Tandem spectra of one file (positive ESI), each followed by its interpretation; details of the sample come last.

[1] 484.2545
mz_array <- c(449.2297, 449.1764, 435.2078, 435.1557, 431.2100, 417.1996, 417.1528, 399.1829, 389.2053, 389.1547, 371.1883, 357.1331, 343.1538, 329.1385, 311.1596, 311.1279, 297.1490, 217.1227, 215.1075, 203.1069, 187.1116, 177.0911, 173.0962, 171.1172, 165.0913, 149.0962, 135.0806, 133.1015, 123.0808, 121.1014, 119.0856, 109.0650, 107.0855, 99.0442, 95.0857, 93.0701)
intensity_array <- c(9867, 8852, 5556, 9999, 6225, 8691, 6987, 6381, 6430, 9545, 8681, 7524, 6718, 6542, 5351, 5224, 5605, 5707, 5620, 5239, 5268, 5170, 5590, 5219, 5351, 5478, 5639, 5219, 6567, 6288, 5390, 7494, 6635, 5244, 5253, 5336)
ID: Composition C24H38NO9+; not identified further. A better scan would help confirm this. (p = 0.96). RT 7.8 min.
Fragment ions: 93.0701 C7H9+; 95.0857 C7H11+; 99.0442 C5H7O2+; 107.0855 C8H11+; 109.0650 C7H9O+; 119.0856 C9H11+; 121.1014 C9H13+; 123.0808 C8H11O+; 133.1015 C10H13+; 135.0806 C9H11O+; 149.0962 C10H13O+; 165.0913 C10H13O2+; 171.1172 C13H15+; 173.0962 C12H13O+; 177.0911 C11H13O2+; 187.1116 C13H15O+; 203.1069 C13H15O2+; 215.1075 C14H15O2+; 217.1227 C14H17O2+; 389.2053 C18H31NO8+•; 417.1996 C19H31NO9+•

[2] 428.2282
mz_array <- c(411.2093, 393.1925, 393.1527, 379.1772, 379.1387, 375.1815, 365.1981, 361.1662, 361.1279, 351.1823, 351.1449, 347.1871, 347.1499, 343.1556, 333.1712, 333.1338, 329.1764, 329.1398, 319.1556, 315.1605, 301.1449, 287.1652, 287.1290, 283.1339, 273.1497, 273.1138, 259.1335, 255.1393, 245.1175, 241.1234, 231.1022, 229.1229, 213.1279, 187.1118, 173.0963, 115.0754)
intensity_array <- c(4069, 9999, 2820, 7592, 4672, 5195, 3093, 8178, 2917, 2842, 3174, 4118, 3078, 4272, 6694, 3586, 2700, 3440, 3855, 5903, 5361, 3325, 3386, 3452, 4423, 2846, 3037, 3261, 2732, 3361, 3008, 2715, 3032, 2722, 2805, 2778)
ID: C21H34NO8+; most likely C21H30O8 as [M+NH4]+. No structure assigned. RT 7.8 min.

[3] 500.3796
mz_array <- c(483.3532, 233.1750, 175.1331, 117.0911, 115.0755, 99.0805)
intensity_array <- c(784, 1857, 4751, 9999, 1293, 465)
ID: [M+NH4]+ of C24H50O9, probably PPG (8), CC(O)COC(C)COC(C)COC(C)COC(C)COC(C)COC(C)COC(C)CO. Likely class: Organooxygen compounds. (p = 0.76). RT 7.9 min.
Structure candidates for C24H50O9 [M+NH4]+, most likely first: 76% PPG (8), CC(O)COC(C)COC(C)COC(C)COC(C)COC(C)COC(C)COC(C)CO; 5% OCCCOCCCOCCCOCCCOCCCOCCCOCCCOCCCO; 4% CC(O)COC(C)COC(C)COC(C)COCC(C)OCC(C)OCC(C)OCC(C)O; 15% not listed
Fragment ions: 99.0805 C6H11O+; 115.0755 C6H11O2+; 117.0911 C6H13O2+; 175.1331 C9H19O3+; 233.1750 C12H25O4+; 483.3532 C24H51O9+ (loss of NH3)

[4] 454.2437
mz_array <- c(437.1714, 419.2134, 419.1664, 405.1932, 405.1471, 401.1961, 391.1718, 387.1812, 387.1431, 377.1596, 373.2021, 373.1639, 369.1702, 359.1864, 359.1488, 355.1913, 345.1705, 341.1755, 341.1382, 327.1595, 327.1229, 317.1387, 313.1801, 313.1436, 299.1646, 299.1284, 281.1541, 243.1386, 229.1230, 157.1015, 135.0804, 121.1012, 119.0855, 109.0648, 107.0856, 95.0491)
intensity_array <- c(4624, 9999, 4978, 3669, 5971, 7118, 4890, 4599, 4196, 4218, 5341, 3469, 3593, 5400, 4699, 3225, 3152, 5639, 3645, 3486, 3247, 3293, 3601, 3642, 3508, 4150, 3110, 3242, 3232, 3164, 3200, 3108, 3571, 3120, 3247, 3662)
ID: C23H36NO8+; most likely C23H32O8 as [M+NH4]+. No structure assigned. (p = 0.97). RT 7.7 min.
Fragment ions: 95.0491 C6H7O+; 107.0856 C8H11+; 109.0648 C7H9O+; 119.0855 C9H11+; 121.1012 C9H13+; 135.0804 C9H11O+; 157.1015 C12H13+; 229.1230 C15H17O2+; 243.1386 C16H19O2+; 313.1801 C20H25O3+; 327.1595 C20H23O4+; 341.1382 C20H21O5+; 341.1755 C21H25O4+; 345.1705 C20H25O5+; 355.1913 C22H27O4+ (loss of CH9NO4); 359.1488 C20H23O6+ (loss of C3H13NO2); 359.1864 C21H27O5+ (loss of C2H9NO3); 369.1702 C22H25O5+ (loss of CH11NO3); 373.1639 C21H25O6+ (loss of C2H11NO2); 373.2021 C22H29O5+ (loss of CH7NO3); 377.1596 C20H25O7+ (loss of C3H11NO); 387.1812 C22H27O6+ (loss of CH9NO2); 401.1961 C23H29O6+ (loss of 2 H2O + NH3)

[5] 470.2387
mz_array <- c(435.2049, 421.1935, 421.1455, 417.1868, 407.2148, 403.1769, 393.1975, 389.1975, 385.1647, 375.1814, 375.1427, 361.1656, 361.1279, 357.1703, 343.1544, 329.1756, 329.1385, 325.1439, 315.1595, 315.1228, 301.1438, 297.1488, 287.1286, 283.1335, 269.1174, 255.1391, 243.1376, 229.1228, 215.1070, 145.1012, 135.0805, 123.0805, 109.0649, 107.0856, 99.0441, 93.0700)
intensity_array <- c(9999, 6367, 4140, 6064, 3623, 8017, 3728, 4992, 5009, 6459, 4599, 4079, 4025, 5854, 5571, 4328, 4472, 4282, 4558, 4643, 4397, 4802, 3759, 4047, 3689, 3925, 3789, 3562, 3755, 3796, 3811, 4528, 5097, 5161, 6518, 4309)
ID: Composition C23H36NO9+; not identified further. (p = 1.00). RT 7.7 min.
Fragment ions: 93.0700 C7H9+; 99.0441 C5H7O2+; 107.0856 C8H11+; 109.0649 C7H9O+; 123.0805 C8H11O+; 135.0805 C9H11O+; 145.1012 C11H13+; 215.1070 C14H15O2+; 229.1228 C15H17O2+; 243.1376 C16H19O2+; 255.1391 C17H19O2+; 325.1439 C20H21O4+; 329.1756 C20H25O4+; 343.1544 C20H23O5+; 357.1703 C21H25O5+; 361.1656 C20H25O6+; 375.1814 C21H27O6+ (loss of C2H9NO3); 385.1647 C22H25O6+ (loss of CH11NO3)

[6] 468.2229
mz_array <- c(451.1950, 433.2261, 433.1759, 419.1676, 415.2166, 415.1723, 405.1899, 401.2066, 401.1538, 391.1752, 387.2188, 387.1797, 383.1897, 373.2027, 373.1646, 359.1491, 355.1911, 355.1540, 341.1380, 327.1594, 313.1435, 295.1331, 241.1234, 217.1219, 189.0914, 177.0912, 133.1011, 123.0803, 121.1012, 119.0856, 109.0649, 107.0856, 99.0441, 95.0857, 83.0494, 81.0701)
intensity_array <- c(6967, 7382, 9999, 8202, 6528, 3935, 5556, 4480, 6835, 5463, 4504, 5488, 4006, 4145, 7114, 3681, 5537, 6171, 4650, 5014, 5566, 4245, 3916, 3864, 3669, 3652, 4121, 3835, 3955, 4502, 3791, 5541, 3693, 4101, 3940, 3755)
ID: C23H34NO9+; most likely C23H30O9 as [M+NH4]+. No structure assigned. (p = 0.96). RT 7.7 min.
Fragment ions: 81.0701 C6H9+; 83.0494 C5H7O+; 95.0857 C7H11+; 99.0441 C5H7O2+; 107.0856 C8H11+; 109.0649 C7H9O+; 119.0856 C9H11+; 121.1012 C9H13+; 123.0803 C8H11O+; 133.1011 C10H13+; 177.0912 C11H13O2+; 189.0914 C12H13O2+; 217.1219 C14H17O2+; 241.1234 C16H17O2+; 327.1594 C20H23O4+; 341.1380 C20H21O5+; 355.1540 C21H23O5+; 355.1911 C22H27O4+; 359.1491 C20H23O6+; 373.1646 C21H25O6+ (loss of C2H9NO3); 387.1797 C22H27O6+ (loss of CH7NO3); 391.1752 C21H27O7+ (loss of C2H7NO2)

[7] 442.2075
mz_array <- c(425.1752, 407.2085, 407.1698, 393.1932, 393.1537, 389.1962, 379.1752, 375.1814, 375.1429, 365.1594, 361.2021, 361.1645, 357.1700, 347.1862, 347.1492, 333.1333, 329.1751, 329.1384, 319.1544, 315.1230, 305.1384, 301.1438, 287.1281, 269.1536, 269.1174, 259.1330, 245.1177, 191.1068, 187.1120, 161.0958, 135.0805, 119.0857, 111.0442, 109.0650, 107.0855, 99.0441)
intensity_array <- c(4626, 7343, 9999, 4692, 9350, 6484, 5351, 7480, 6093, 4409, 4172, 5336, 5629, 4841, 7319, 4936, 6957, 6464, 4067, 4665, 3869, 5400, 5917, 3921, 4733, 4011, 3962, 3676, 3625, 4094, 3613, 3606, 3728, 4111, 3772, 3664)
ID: C21H32NO9+; most likely C21H28O9 as [M+NH4]+. No structure assigned. A better scan would help confirm this. (p = 0.91). RT 7.6 min.
Fragment ions: 99.0441 C5H7O2+; 107.0855 C8H11+; 109.0650 C7H9O+; 111.0442 C6H7O2+; 119.0857 C9H11+; 135.0805 C9H11O+; 161.0958 C11H13O+; 187.1120 C13H15O+; 191.1068 C12H15O2+; 245.1177 C15H17O3+; 259.1330 C16H19O3+; 269.1536 C18H21O2+; 301.1438 C18H21O4+; 305.1384 C17H21O5+; 315.1230 C18H19O5+; 319.1544 C18H23O5+; 329.1384 C19H21O5+; 329.1751 C20H25O4+; 333.1333 C18H21O6+; 347.1492 C19H23O6+ (loss of C2H9NO3); 347.1862 C20H27O5+ (loss of CH5NO4); 361.1645 C20H25O6+ (loss of CH7NO3); 365.1594 C19H25O7+ (loss of C2H7NO2); 379.1752 C20H27O7+ (loss of CH5NO2); 393.1537 C20H25O8+ (loss of CH7NO); 407.1698 C21H27O8+ (loss of H2O + NH3)

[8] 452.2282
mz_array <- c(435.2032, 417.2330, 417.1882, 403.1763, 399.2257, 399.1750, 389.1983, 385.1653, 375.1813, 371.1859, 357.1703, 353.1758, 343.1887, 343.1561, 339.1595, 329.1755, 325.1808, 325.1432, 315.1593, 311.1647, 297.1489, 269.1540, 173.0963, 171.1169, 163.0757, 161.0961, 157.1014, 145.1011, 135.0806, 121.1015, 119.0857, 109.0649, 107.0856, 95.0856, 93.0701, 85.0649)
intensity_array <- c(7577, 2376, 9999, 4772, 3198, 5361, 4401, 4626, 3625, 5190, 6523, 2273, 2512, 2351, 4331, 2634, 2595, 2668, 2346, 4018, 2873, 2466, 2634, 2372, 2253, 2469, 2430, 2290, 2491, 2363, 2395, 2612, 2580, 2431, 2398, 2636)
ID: Composition C23H34NO8+; not identified further. (p = 1.00). RT 7.8 min.
Fragment ions: 85.0649 C5H9O+; 93.0701 C7H9+; 95.0856 C7H11+; 107.0856 C8H11+; 109.0649 C7H9O+; 119.0857 C9H11+; 121.1015 C9H13+; 135.0806 C9H11O+; 145.1011 C11H13+; 157.1014 C12H13+; 161.0961 C11H13O+; 163.0757 C10H11O2+; 171.1169 C13H15+; 173.0963 C12H13O+; 269.1540 C18H21O2+; 311.1647 C20H23O3+; 315.1593 C19H23O4+; 325.1432 C20H21O4+; 325.1808 C21H25O3+; 329.1755 C20H25O4+; 339.1595 C21H23O4+; 353.1758 C22H25O4+ (loss of CH9NO4); 357.1703 C21H25O5+ (loss of C2H9NO3); 371.1859 C22H27O5+ (loss of CH7NO3); 375.1813 C21H27O6+ (loss of C2H7NO2); 385.1653 C22H25O6+ (loss of CH9NO2); 399.2257 C20H33NO7+•; 403.1763 C22H27O7+ (loss of CH7NO)

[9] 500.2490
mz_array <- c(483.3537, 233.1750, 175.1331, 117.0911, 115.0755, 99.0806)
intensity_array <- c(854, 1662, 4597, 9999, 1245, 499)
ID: Ion formula probably C24H38NO10+. A better scan would help confirm this. (p = 0.76). RT 7.9 min.
Fragment ions: 99.0806 C6H11O+; 115.0755 C6H11O2+; 117.0911 C6H13O2+; 175.1331 C9H19O3+; 233.1750 C12H25O4+

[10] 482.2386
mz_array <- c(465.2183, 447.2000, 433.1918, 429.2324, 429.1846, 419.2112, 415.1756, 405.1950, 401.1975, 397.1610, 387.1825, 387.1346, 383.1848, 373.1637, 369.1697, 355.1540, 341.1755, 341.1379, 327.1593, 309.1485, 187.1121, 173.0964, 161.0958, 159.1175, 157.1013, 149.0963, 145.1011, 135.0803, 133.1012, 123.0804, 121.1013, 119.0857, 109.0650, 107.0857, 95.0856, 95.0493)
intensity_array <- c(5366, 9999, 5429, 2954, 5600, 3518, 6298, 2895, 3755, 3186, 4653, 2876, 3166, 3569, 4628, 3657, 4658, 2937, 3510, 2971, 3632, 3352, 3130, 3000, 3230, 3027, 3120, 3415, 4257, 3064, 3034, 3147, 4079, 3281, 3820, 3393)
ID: C24H36NO9+; most likely C24H32O9 as [M+NH4]+. No structure assigned. (p = 0.90). RT 7.7 min.
Fragment ions: 95.0493 C6H7O+; 95.0856 C7H11+; 107.0857 C8H11+; 109.0650 C7H9O+; 119.0857 C9H11+; 121.1013 C9H13+; 123.0804 C8H11O+; 133.1012 C10H13+; 135.0803 C9H11O+; 145.1011 C11H13+; 149.0963 C10H13O+; 157.1013 C12H13+; 159.1175 C12H15+; 161.0958 C11H13O+; 173.0964 C12H13O+; 187.1121 C13H15O+; 341.1755 C21H25O4+; 355.1540 C21H23O5+; 369.1697 C22H25O5+; 383.1848 C23H27O5+ (loss of CH9NO4); 415.1756 C23H27O7+ (loss of CH9NO2)

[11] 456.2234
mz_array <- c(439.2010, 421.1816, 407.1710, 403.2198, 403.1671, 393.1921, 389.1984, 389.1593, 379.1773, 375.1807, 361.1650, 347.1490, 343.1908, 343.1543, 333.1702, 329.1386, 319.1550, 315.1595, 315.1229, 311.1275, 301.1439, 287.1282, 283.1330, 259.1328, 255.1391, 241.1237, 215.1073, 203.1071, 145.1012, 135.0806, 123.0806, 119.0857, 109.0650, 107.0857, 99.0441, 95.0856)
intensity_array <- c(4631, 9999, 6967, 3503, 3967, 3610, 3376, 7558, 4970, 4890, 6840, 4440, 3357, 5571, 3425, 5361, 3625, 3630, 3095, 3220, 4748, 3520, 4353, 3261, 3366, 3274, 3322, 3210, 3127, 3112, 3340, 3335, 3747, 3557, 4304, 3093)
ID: Composition C22H34NO9+; not identified further. (p = 1.00). RT 7.6 min.
Fragment ions: 95.0856 C7H11+; 99.0441 C5H7O2+; 107.0857 C8H11+; 109.0650 C7H9O+; 119.0857 C9H11+; 123.0806 C8H11O+; 135.0806 C9H11O+; 145.1012 C11H13+; 203.1071 C13H15O2+; 215.1073 C14H15O2+; 259.1328 C16H19O3+; 311.1275 C19H19O4+; 315.1595 C19H23O4+; 319.1550 C18H23O5+; 329.1386 C19H21O5+; 333.1702 C19H25O5+; 343.1543 C20H23O5+; 343.1908 C21H27O4+; 347.1490 C19H23O6+; 361.1650 C20H25O6+ (loss of C2H9NO3); 375.1807 C21H27O6+ (loss of CH7NO3); 389.1593 C21H25O7+ (loss of CH9NO2); 393.1921 C21H29O7+ (loss of CH5NO2); 403.2198 C19H33NO8+•; 407.1710 C21H27O8+ (loss of CH7NO)

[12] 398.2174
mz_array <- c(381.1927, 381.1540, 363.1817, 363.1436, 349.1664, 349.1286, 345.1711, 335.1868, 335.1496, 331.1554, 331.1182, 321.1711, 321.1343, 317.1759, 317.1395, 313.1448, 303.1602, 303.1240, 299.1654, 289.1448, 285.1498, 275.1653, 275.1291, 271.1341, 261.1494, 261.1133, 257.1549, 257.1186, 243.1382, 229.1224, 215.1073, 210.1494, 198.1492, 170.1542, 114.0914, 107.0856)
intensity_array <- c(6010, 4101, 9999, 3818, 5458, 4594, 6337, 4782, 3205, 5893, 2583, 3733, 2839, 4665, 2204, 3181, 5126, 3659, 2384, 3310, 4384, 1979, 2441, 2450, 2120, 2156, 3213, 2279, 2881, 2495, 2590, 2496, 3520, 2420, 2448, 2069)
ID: Composition C20H32NO7+; not identified further. RT 7.5 min.

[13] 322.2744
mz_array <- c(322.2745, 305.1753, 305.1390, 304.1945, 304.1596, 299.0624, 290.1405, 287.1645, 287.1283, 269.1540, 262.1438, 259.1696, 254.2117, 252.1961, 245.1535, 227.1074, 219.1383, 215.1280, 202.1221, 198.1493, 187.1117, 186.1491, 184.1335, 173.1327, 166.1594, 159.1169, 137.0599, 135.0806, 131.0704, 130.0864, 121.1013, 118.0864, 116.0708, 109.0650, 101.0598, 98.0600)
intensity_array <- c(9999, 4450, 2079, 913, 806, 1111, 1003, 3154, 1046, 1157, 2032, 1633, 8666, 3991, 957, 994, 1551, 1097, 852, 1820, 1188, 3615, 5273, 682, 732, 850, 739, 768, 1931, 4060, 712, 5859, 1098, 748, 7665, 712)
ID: C20H36NO2+; most likely C20H35NO2 as [M+H]+. No structure assigned. (p = 0.79). RT 7.8 min.
Fragment ions: 98.0600 C5H8NO+; 101.0598 C5H9O2+; 109.0650 C7H9O+; 116.0708 C5H10NO2+; 118.0864 C5H12NO2+; 121.1013 C9H13+; 130.0864 C6H12NO2+; 135.0806 C9H11O+; 137.0599 C8H9O2+; 159.1169 C12H15+; 166.1594 C11H20N+; 173.1327 C13H17+; 184.1335 C10H18NO2+; 186.1491 C10H20NO2+; 198.1493 C11H20NO2+; 252.1961 C15H26NO2+ (loss of C5H10); 254.2117 C15H28NO2+ (loss of C5H8); 322.2745 C20H36NO2+ precursor

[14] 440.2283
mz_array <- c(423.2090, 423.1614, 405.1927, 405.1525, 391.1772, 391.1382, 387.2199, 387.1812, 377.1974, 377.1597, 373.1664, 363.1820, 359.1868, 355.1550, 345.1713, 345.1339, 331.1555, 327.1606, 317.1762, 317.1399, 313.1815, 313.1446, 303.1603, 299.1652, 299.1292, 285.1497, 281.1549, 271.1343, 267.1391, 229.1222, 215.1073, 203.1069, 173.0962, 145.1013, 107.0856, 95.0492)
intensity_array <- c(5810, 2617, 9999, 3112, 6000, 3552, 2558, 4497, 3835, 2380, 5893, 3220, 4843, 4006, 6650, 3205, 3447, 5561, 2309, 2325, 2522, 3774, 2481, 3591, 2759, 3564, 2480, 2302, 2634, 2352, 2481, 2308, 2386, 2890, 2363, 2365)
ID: C22H34NO8+; most likely C22H30O8 as [M+NH4]+. No structure assigned. RT 7.7 min.

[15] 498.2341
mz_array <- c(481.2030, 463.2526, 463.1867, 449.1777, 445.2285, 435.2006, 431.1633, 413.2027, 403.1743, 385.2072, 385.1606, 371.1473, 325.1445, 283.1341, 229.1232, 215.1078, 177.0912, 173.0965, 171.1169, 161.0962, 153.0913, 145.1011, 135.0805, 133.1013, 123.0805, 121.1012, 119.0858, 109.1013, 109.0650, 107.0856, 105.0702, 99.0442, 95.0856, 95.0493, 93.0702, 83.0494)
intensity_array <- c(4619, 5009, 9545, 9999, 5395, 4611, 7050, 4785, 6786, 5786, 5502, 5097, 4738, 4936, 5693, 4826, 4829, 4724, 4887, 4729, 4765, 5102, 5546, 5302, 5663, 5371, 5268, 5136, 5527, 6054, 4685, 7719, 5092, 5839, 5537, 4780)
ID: C24H36NO10+; most likely C24H32O10 as [M+NH4]+. No structure assigned. (p = 0.94). RT 7.8 min.
Fragment ions: 83.0494 C5H7O+; 93.0702 C7H9+; 95.0493 C6H7O+; 95.0856 C7H11+; 99.0442 C5H7O2+; 105.0702 C8H9+; 107.0856 C8H11+; 109.0650 C7H9O+; 109.1013 C8H13+; 119.0858 C9H11+; 121.1012 C9H13+; 123.0805 C8H11O+; 133.1013 C10H13+; 135.0805 C9H11O+; 145.1011 C11H13+; 153.0913 C9H13O2+; 161.0962 C11H13O+; 171.1169 C13H15+; 173.0965 C12H13O+; 177.0912 C11H13O2+; 215.1078 C14H15O2+; 229.1232 C15H17O2+; 403.1743 C22H27O7+ (loss of C2H9NO3); 435.2006 C23H31O8+ (loss of CH5NO2)

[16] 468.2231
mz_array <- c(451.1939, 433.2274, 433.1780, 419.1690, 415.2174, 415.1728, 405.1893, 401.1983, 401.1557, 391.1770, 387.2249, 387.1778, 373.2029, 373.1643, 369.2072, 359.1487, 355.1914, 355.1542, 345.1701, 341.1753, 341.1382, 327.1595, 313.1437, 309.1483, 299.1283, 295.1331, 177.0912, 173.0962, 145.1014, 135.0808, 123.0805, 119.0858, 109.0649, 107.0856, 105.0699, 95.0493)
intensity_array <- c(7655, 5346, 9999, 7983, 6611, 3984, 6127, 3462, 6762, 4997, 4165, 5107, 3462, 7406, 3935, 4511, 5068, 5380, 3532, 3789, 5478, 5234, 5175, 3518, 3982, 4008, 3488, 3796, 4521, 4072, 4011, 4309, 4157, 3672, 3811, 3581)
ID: C23H34NO9+; most likely C23H30O9 as [M+NH4]+. No structure assigned. (p = 0.95). RT 7.6 min.
Fragment ions: 95.0493 C6H7O+; 105.0699 C8H9+; 107.0856 C8H11+; 109.0649 C7H9O+; 119.0858 C9H11+; 123.0805 C8H11O+; 135.0808 C9H11O+; 145.1014 C11H13+; 173.0962 C12H13O+; 177.0912 C11H13O2+; 309.1483 C20H21O3+; 327.1595 C20H23O4+; 341.1382 C20H21O5+; 341.1753 C21H25O4+; 345.1701 C20H25O5+; 355.1542 C21H23O5+; 355.1914 C22H27O4+; 359.1487 C20H23O6+; 373.1643 C21H25O6+ (loss of C2H9NO3)

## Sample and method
Source given for the study: environmental samples
MS platform: Q Exactive
Preparation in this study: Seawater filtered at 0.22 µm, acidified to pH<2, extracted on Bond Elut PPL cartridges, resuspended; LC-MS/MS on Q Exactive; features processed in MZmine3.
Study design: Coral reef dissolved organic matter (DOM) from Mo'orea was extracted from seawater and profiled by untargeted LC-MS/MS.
Method: Q Exactive LC-MS/MS, PPL extract
Setting: coral reef, Mo'orea
Material: seawater DOM (PPL extract)
Study: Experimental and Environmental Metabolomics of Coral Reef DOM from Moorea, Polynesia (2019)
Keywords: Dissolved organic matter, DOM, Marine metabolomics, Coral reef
